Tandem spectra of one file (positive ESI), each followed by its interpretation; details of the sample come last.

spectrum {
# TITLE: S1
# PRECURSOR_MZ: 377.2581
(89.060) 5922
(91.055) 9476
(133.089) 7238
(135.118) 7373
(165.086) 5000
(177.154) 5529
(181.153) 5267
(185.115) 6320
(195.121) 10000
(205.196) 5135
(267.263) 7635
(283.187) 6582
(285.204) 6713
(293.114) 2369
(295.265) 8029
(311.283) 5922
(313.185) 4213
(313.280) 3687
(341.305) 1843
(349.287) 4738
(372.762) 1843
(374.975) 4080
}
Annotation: Fragments with one fitting formula: 135.118 C10H15+, 91.055 C7H7+, 89.060 C4H9O2+. RT = 412 s

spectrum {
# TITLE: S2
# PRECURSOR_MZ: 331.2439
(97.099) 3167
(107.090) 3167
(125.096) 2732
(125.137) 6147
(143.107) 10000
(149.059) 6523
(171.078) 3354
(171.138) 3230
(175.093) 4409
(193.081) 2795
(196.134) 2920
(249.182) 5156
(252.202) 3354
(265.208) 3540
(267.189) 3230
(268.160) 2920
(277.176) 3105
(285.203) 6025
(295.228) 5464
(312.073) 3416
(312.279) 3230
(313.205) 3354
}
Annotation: Mass differences fit 2 H2O to 295.228, C2H6O to 285.203. RT = 342 s

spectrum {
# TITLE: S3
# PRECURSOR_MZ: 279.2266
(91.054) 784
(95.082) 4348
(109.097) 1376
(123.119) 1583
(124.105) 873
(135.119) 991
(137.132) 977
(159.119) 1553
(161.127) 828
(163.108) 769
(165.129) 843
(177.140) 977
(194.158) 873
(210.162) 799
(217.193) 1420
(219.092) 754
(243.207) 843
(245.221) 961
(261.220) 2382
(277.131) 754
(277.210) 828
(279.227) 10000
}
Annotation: Mass differences fit H2O to 261.220, 2 H2O to 243.207. RT = 415 s

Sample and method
Sample origin: Mus musculus
Mass spectrometer: maXis
Study design: Mice with atopic dermatitis model samples grouped G1 to G4 were analysed by LC-MS, alongside cultures of Staphylococcus aureus SA113 extracted with different solvents. Blanks and a standard mix were run for quality control.
Preparation in this study: Mouse samples and SA113 culture extracts (EtOAc/CHCl3 or MeOH) analysed by LC-MS on a maXis qTOF instrument.
Run details: group: G1
Project: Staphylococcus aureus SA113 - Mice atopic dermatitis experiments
